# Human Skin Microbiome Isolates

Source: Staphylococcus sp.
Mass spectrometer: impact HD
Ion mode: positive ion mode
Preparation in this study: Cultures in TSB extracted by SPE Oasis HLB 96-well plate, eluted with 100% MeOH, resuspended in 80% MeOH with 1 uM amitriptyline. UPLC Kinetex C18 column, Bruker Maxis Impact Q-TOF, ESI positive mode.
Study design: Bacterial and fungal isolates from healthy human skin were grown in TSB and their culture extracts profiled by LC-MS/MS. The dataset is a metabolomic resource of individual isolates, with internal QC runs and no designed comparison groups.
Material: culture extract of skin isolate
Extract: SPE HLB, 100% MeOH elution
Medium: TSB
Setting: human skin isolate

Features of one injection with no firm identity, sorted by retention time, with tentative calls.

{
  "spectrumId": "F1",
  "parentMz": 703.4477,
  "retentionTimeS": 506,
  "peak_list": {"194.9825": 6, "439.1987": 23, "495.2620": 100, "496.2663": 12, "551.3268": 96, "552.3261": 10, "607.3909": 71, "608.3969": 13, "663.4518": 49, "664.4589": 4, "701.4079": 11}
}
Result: Best ion formula, uncertain: C42H65NaO5P+.
Fragment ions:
194.9825 = C6H5NaO4P+
495.2620 = C28H41NaO4P+
607.3909 = C38H56O4P+ (C4H9NaO lost)

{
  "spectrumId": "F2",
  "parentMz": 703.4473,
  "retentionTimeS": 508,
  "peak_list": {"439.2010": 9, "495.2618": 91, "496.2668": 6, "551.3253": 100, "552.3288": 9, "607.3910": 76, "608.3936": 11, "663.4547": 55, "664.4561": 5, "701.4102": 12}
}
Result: Best ion formula, uncertain: C42H65NaO5P+.
Fragment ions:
439.2010 = C24H33NaO4P+
495.2618 = C28H41NaO4P+
551.3253 = C32H49NaO4P+ (C10H16O lost)
607.3910 = C38H56O4P+ (C4H9NaO lost)
663.4547 = C42H64O4P+ (HNaO lost)

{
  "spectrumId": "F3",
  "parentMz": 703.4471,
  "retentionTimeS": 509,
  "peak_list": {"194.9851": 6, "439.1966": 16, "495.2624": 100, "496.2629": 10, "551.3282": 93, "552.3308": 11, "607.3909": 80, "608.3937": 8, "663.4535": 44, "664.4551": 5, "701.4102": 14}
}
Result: Best ion formula, uncertain: C42H65NaO5P+.
Fragment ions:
495.2624 = C28H41NaO4P+
551.3282 = C34H48O4P+ (C8H17NaO lost)
607.3909 = C38H56O4P+ (C4H9NaO lost)

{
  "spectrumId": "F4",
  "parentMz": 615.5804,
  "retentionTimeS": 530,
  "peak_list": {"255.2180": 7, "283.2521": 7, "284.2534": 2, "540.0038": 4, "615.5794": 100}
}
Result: Best ion formula, uncertain: C38H76N2NaO2+. A better scan would help confirm this.

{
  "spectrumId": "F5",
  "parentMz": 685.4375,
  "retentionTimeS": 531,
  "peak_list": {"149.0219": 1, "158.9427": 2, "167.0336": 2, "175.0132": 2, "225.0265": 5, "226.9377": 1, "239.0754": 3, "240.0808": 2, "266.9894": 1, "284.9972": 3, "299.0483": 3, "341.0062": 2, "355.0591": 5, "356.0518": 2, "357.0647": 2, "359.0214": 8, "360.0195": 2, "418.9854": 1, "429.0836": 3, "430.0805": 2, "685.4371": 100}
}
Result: Best ion formula, uncertain: C42H63NaO4P+. Another ion of the same compound would help confirm this.

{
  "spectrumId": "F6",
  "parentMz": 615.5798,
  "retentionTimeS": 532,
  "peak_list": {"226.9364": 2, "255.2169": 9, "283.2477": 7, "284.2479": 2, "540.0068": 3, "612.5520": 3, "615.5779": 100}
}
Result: Best ion formula, uncertain: C38H76N2NaO2+. A better scan would help confirm this.

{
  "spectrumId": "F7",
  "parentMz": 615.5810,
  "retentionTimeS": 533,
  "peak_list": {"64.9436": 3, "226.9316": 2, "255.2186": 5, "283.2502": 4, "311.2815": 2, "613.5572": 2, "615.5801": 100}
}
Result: Best ion formula, uncertain: C38H76N2NaO2+. A better scan would help confirm this.

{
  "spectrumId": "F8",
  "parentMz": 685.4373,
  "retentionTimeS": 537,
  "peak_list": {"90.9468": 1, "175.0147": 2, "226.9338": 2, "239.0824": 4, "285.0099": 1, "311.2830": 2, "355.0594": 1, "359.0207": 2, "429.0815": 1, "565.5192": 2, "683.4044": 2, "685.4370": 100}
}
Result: Best ion formula, uncertain: C42H63NaO4P+. Another ion of the same compound would help confirm this.

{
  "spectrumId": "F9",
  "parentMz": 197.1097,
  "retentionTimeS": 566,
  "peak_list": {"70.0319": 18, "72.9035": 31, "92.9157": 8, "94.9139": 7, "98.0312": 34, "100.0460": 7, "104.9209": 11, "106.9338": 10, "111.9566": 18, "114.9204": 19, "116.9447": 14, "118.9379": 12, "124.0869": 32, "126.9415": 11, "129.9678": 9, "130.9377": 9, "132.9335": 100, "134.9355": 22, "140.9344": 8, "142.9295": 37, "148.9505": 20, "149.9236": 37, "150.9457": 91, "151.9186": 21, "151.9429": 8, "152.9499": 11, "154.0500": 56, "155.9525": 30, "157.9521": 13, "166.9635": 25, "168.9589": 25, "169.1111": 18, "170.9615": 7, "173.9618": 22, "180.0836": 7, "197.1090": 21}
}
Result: Reads as inorganic or metal-containing ion.

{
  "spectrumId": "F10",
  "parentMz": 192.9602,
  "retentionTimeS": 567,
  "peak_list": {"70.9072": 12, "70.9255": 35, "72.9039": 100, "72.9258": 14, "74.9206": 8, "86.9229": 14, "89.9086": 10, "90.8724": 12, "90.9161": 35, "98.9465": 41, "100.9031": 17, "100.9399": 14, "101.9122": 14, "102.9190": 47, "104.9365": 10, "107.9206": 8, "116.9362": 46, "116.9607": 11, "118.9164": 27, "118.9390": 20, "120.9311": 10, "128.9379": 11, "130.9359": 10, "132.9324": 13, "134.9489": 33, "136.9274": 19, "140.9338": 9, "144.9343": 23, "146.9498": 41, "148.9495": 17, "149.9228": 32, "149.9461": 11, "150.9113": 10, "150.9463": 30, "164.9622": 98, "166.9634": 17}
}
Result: Reads as inorganic or metal-containing ion.

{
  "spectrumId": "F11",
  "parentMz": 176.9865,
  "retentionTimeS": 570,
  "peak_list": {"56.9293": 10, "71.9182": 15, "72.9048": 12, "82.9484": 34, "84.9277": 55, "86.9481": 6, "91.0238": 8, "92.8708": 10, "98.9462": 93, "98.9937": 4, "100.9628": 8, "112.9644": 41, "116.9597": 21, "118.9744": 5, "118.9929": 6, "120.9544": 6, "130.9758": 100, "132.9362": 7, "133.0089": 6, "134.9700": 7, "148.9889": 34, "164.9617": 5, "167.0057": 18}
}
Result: Reads as inorganic or metal-containing ion.

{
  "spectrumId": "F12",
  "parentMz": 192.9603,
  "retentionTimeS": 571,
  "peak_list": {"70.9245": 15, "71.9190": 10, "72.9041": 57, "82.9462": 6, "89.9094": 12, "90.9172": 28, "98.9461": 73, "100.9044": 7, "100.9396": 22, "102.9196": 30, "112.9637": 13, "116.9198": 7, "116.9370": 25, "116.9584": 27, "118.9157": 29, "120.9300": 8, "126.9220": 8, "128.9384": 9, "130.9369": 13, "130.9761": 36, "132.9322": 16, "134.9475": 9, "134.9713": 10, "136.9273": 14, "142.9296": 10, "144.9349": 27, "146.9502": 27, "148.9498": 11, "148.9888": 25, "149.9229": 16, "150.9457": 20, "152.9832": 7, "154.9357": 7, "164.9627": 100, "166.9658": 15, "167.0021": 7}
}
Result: Reads as inorganic or metal-containing ion.

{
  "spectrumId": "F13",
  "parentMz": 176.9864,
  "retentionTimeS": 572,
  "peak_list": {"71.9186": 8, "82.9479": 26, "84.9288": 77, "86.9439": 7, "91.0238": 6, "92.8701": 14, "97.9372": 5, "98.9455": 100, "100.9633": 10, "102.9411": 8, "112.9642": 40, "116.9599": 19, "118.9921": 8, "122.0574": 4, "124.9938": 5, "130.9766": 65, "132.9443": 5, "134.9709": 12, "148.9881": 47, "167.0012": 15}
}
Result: Reads as inorganic or metal-containing ion.

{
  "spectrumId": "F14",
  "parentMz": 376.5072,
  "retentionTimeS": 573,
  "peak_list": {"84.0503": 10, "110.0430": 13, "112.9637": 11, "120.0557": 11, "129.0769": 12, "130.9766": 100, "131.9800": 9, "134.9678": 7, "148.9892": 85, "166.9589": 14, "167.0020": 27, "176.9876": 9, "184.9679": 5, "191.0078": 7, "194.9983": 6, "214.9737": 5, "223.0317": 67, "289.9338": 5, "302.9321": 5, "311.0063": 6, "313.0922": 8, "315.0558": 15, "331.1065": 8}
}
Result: Reads as inorganic or metal-containing ion. A better scan would help confirm this.

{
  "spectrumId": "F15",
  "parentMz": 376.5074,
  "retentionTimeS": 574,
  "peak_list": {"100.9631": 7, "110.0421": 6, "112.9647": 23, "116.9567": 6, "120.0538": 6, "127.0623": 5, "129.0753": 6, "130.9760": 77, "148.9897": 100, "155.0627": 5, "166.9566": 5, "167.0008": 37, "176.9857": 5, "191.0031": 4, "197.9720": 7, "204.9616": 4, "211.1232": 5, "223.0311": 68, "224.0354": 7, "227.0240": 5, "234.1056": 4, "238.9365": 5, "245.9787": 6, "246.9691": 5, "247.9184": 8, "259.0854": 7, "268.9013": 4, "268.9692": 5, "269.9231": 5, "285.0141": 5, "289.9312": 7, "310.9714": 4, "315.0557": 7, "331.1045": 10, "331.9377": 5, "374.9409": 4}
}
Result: Reads as inorganic or metal-containing ion. A better scan would help confirm this.

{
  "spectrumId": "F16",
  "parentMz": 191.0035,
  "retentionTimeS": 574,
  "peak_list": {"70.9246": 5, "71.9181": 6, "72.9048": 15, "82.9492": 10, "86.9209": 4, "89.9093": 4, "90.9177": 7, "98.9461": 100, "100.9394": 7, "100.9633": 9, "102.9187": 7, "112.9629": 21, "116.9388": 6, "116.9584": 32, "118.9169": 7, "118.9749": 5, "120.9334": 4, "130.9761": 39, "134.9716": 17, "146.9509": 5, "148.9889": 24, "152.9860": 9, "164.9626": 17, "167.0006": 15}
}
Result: Reads as inorganic or metal-containing ion.
